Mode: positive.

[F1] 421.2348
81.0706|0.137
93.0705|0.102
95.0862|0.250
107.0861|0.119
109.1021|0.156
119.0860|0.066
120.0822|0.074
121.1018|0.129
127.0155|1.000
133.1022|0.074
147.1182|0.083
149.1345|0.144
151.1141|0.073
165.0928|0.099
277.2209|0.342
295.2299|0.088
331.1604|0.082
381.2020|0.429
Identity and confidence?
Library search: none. Formula: undetermined. By mass alone: 133.1022 C10H13+, 121.1018 C9H13+, 119.0860 C9H11+, 109.1021 C8H13+, 107.0861 C8H11+, 95.0862 C7H11+, 93.0705 C7H9+, 81.0706 C6H9+. tR 4.1 min.

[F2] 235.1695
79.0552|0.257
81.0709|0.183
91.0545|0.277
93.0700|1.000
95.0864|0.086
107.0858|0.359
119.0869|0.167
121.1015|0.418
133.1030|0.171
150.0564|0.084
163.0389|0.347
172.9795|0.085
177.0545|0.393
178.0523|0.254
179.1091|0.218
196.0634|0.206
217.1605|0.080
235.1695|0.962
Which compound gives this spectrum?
Best ion formula, uncertain: C15H23O2+. Estimated probability 0.84. tR 4.1 min.
Peak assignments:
79.0552 C6H7+
81.0709 C6H9+
91.0545 C7H7+
93.0700 C7H9+
95.0864 C7H11+
107.0858 C8H11+
121.1015 C9H13+
235.1695 C15H23O2+ precursor

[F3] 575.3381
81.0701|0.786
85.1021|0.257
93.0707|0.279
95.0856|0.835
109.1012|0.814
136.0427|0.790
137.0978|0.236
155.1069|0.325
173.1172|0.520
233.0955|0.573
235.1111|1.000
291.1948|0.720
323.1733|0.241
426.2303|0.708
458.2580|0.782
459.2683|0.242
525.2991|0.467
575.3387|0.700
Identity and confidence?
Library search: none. Formula: undetermined. By mass alone: 109.1012 C8H13+, 95.0856 C7H11+, 93.0707 C7H9+, 85.1021 C6H13+, 81.0701 C6H9+. tR 4.2 min.

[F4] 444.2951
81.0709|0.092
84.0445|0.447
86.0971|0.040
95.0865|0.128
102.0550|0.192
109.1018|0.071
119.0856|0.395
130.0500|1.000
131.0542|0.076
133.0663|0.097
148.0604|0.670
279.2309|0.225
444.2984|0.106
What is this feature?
[M+H]+ of C23H41NO7; a weak lead is 2-(17-carboxyheptadecanoylamino)pentanedioic acid, O=C(O)CCCCCCCCCCCCCCCCC(=O)NC(CCC(=O)O)C(=O)O or something close to it. Likely class: Carboxylic acids and derivatives. Estimated probability 0.52. tR 4.0 min.
Peak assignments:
81.0709 C6H9+
84.0445 C4H6NO+
86.0971 C5H12N+
95.0865 C7H11+
102.0550 C4H8NO2+
109.1018 C8H13+
119.0856 C9H11+
130.0500 C5H8NO3+
148.0604 C5H10NO4+
279.2309 C18H31O2+
444.2984 C23H42NO7+ precursor
Chance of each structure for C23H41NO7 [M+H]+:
2-(17-carboxyheptadecanoylamino)pentanedioic acid, O=C(O)CCCCCCCCCCCCCCCCC(=O)NC(CCC(=O)O)C(=O)O, p=0.17
O=C(O)CCC(NC(=O)CCCCCCCC1OC1CCCCCCCCO)C(=O)O (in silico), p=0.05
CCCCCCC(O)CC1OC1CCCCCCCC(=O)NC(CCC(=O)O)C(=O)O (in silico), p=0.04
something else, p=0.74

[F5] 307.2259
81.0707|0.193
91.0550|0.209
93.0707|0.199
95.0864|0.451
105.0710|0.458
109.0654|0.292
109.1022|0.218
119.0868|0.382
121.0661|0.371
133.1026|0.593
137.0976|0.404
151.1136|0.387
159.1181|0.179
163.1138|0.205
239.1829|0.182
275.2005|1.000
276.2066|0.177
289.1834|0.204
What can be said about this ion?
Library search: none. Formula: undetermined. Precursor loses CH4O to 275.2005. By mass alone: 109.1022 C8H13+, 109.0654 C7H9O+, 95.0864 C7H11+, 93.0707 C7H9+, 91.0550 C7H7+, 81.0707 C6H9+. tR 4.1 min.

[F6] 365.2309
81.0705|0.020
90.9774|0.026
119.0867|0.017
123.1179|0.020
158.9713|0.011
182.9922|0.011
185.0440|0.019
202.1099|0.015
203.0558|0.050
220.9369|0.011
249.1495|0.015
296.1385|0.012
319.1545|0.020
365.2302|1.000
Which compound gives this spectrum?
Ion formula C21H33O5+; adduct and structure open. This scan alone may not settle the call. tR 4.2 min.

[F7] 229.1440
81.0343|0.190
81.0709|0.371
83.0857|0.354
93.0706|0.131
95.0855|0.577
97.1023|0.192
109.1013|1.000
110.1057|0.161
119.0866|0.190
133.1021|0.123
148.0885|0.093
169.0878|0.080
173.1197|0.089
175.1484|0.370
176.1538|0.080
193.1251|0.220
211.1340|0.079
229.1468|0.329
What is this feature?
Likely the lipid FA 12:2;O2 (C12H20O4, [M+H]+). Estimated probability 0.73. tR 4.0 min.
Peak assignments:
81.0343 C5H5O+
81.0709 C6H9+
83.0857 C6H11+
93.0706 C7H9+
95.0855 C7H11+
109.1013 C8H13+
119.0866 C9H11+
133.1021 C10H13+ (loss of C2H8O4)
211.1340 C12H19O3+ (loss of H2O)

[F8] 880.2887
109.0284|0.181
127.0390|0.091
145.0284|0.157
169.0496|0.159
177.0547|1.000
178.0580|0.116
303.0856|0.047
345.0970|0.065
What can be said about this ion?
[M+NH4]+ of C40H46O21; a weak lead is COc1cc(C=CC(=O)OCC2OC(COC(C)=O)(OC3OC(COC(C)=O)C(O)C(OC(C)=O)C3OC(C)=O)C(OC(=O)C=Cc3ccc(O)c(OC)c3)C2O)ccc1O or something close to it. Likely class: Carboxylic acids and derivatives. Estimated probability 0.53. tR 4.1 min.
Peak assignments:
109.0284 C6H5O2+
127.0390 C6H7O3+
145.0284 C9H5O2+
169.0496 C8H9O4+
177.0547 C10H9O3+
303.0856 C16H15O6+
345.0970 C18H17O7+
Chance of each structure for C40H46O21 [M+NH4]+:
COc1cc(C=CC(=O)OCC2OC(COC(C)=O)(OC3OC(COC(C)=O)C(OC(C)=O)C(O)C3OC(C)=O)C(OC(=O)C=Cc3ccc(O)c(OC)c3)C2O)ccc1O, p=0.30
COc1cc(C=CC(=O)OCC2OC(COC(C)=O)(OC3OC(COC(C)=O)C(O)C(OC(C)=O)C3OC(C)=O)C(OC(=O)C=Cc3ccc(O)c(OC)c3)C2O)ccc1O, p=0.19
COc1cc(C=CC(=O)OCC2OC(COC(C)=O)(OC3OC(COC(C)=O)C(OC(C)=O)C(OC(C)=O)C3O)C(OC(=O)C=Cc3ccc(O)c(OC)c3)C2O)ccc1O, p=0.09
something else, p=0.42

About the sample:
Source: Zea mays with Bacillus subtilis
Acquired on: Q-Exactive
Preparation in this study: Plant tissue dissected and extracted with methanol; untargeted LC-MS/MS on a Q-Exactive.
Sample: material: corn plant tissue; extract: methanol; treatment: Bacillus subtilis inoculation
Project: Corn-Bacillus Interaction V
Keywords: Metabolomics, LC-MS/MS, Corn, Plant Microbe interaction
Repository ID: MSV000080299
